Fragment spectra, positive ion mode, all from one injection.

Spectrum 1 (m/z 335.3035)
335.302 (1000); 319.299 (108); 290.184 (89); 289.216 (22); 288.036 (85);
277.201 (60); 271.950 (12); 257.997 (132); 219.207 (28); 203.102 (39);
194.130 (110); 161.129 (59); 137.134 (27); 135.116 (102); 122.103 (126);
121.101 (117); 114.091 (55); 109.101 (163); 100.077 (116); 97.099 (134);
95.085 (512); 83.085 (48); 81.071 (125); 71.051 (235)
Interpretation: Ion formula C19H40N2NaO+; adduct and structure open. Another ion of the same compound would help confirm this. Observed at 399 s.

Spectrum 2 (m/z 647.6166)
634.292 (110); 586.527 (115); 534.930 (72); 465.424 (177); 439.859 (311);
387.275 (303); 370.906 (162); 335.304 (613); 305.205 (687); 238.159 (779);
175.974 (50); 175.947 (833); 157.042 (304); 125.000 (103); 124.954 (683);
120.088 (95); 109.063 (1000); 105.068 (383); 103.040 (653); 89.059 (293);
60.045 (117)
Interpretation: Ion formula C38H80N4NaO2+; adduct and structure open. Another ion of the same compound would help confirm this. Observed at 400 s.

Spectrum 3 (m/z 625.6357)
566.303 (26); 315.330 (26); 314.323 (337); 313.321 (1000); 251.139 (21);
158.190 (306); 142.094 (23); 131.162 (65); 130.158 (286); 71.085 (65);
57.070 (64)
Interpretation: Likely formula C19H40N2O ([2M+H]+, ion C38H81N4O2+). Another ion of the same compound would help confirm this. (p = 0.84). Observed at 401 s.
Assigned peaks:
- 57.070 C4H9+
- 71.085 C5H11+
- 130.158 C8H20N+
- 158.190 C10H24N+
- 313.321 C19H41N2O+

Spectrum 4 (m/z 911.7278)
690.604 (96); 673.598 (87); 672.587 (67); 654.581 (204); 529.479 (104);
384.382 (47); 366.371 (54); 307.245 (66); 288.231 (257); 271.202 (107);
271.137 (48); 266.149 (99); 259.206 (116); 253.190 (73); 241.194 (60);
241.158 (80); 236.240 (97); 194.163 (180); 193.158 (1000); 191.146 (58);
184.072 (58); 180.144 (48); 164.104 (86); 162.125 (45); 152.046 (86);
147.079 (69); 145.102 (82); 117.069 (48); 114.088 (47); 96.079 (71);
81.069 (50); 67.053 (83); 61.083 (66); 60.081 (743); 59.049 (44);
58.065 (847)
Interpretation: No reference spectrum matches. No formula scored well. Fragments with one fitting formula: 60.081 C3H10N+, 58.065 C3H8N+. Observed at 406 s.

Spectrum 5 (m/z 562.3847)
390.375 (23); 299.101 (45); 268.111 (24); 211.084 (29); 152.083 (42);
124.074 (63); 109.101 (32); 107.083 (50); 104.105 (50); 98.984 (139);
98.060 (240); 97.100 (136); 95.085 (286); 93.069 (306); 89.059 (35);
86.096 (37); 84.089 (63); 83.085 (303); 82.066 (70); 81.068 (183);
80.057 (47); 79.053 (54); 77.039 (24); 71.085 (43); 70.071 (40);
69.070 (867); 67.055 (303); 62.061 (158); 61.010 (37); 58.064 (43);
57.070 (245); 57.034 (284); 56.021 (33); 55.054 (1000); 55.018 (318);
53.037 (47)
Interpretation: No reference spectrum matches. Formula candidates: C31H52N3O6+ (score 0.35, explains 68%); C29H57NO7P+ (score 0.22, explains 72%). Fragments with one fitting formula: 98.060 C5H8NO+, 97.100 C7H13+, 95.085 C7H11+, 93.069 C7H9+, 83.085 C6H11+, 79.053 C6H7+, 69.070 C5H9+, 67.055 C5H7+, 57.070 C4H9+, 55.054 C4H7+, 55.018 C3H3O+. Observed at 413 s.

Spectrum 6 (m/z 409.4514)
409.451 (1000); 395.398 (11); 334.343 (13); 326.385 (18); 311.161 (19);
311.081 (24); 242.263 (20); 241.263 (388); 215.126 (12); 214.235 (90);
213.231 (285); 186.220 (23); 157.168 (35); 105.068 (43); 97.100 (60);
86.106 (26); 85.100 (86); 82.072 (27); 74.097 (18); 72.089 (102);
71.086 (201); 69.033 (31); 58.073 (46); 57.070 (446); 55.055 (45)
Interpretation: Best ion formula, uncertain: C27H57N2+. This scan alone may not settle the call. (p = 0.78). Observed at 414 s.
Assigned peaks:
- 55.055 C4H7+
- 57.070 C4H9+
- 71.086 C5H11+
- 74.097 C4H12N+
- 97.100 C7H13+
- 213.231 C13H29N2+ loss of C14H28
- 241.263 C15H33N2+ loss of C12H24
- 409.451 precursor

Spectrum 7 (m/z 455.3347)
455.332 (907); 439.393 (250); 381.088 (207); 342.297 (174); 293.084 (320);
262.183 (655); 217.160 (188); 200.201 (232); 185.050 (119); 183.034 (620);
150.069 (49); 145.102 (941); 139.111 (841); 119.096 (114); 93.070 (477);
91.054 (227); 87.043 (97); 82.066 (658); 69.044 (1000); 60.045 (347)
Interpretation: Best ion formula, uncertain: C24H48NaO6+. This scan alone may not settle the call. Some main peaks are unassigned, so the spectrum may be mixed. Observed at 415 s.

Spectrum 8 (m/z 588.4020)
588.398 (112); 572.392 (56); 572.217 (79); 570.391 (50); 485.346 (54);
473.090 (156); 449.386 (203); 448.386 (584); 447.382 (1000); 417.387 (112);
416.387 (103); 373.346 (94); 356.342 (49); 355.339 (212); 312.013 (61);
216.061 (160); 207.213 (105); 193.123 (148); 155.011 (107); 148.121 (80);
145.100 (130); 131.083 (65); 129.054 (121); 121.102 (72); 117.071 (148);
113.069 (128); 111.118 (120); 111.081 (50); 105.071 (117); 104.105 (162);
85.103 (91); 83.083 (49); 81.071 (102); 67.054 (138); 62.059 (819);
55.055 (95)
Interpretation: Probably LPE 26:3, C31H58NO7P, as [M+H]+. (p = 0.83). Observed at 415 s.
Assigned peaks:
- 55.055 C4H7+
- 62.059 C2H8NO+
- 67.054 C5H7+
- 129.054 C6H9O3+
- 145.100 C11H13+
- 373.346 C26H45O+
- 416.387 C28H50NO+ loss of C3H9O6P
- 447.382 C29H51O3+ loss of C2H8NO4P
- 570.391 C31H57NO6P+ loss of H2O
- 588.398 precursor

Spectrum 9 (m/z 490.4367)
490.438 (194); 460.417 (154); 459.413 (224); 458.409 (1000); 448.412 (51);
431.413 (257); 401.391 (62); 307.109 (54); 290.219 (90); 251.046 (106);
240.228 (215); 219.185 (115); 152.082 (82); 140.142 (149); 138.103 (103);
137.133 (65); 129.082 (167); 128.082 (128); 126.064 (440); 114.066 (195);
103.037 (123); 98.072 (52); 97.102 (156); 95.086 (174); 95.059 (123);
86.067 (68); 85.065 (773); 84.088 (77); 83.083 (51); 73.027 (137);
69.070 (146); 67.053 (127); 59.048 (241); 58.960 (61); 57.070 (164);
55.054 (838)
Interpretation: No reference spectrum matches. Formula candidates: C30H56N3O2+ (score 0.22, explains 52%). Precursor loses CH4O to 458.409. Fragments with one fitting formula: 140.142 C9H18N+, 114.066 C4H8N3O+, 85.065 C5H9O+, 57.070 C4H9+, 55.054 C4H7+. Observed at 419 s.

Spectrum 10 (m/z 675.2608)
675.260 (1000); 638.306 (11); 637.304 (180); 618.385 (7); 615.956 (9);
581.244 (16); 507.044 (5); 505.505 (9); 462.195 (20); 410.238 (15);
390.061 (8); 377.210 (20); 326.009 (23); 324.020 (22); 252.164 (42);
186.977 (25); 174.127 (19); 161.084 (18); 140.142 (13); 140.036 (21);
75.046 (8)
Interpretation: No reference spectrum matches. No formula scored well. Fragments with one fitting formula: 174.127 C12H16N+, 140.142 C9H18N+. Observed at 423 s.

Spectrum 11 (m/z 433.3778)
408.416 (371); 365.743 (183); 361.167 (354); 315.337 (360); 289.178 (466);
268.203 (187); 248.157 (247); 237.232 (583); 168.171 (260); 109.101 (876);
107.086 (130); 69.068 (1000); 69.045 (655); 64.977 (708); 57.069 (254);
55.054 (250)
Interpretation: Best ion formula, uncertain: C25H50N2NaO2+. Another ion of the same compound would help confirm this. Some main peaks are unassigned, so the spectrum may be mixed. Observed at 426 s.

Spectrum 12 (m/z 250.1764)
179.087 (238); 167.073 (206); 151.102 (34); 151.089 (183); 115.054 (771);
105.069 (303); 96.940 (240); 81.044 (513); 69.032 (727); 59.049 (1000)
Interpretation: Best ion formula, uncertain: C13H25NNaO2+. Another ion of the same compound would help confirm this. Observed at 428 s.

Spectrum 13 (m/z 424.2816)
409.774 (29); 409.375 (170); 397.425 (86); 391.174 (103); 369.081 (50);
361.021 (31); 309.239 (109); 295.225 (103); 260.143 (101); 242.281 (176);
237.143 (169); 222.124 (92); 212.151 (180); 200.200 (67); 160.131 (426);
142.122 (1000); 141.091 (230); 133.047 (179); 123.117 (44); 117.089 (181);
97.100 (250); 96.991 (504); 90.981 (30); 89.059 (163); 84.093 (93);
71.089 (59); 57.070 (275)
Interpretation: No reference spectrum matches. No formula scored well. Fragments with one fitting formula: 142.122 C8H16NO+, 141.091 C8H13O2+, 97.100 C7H13+, 89.059 C4H9O2+, 57.070 C4H9+. Possible markers: 89.059 (polyethylene glycol unit). Observed at 429 s.

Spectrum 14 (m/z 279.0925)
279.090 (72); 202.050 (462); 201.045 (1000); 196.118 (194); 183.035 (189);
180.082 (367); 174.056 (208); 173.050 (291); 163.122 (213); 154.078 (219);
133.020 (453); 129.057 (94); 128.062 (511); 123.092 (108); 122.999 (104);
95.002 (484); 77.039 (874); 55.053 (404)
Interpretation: Best structure, with high confidence: Triphenylphosphine oxide, O=P(c1ccccc1)(c1ccccc1)c1ccccc1 (C18H15OP, [M+H]+). Observed at 429 s.

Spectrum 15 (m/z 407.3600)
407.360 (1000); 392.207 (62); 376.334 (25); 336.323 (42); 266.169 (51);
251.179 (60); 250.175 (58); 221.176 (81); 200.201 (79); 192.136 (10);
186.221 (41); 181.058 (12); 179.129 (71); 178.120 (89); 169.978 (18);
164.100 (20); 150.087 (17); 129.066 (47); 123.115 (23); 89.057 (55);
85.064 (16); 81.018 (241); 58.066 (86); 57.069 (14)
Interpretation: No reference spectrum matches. No formula scored well. Fragments with one fitting formula: 58.066 C3H8N+, 57.069 C4H9+. Observed at 430 s.

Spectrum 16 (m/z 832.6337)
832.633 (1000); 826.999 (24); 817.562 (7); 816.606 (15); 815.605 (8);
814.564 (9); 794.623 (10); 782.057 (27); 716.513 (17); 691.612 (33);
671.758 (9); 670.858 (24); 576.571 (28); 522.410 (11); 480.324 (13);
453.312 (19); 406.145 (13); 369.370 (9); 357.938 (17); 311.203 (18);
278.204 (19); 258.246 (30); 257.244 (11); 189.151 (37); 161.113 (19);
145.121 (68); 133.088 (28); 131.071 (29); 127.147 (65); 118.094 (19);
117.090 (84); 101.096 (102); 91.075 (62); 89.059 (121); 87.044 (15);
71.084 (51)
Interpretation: Best ion formula, uncertain: C42H90NO14+. This scan alone may not settle the call. (p = 0.72). Observed at 431 s.
Assigned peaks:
- 87.044 C4H7O2+
- 89.059 C4H9O2+
- 91.075 C4H11O2+
- 101.096 C6H13O+
- 117.090 C6H13O2+
- 127.147 C9H19+
- 145.121 C8H17O2+
- 189.151 C13H19N+•
- 369.370 C24H49O2+
- 453.312 C33H41O+
- 716.513 C35H74NO13+ loss of C7H16O
- 815.605 C42H87O14+ loss of NH3
- 832.633 precursor

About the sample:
Species: Tunicata
Mass spectrometer: 6545 Q-TOF LC/MS
Study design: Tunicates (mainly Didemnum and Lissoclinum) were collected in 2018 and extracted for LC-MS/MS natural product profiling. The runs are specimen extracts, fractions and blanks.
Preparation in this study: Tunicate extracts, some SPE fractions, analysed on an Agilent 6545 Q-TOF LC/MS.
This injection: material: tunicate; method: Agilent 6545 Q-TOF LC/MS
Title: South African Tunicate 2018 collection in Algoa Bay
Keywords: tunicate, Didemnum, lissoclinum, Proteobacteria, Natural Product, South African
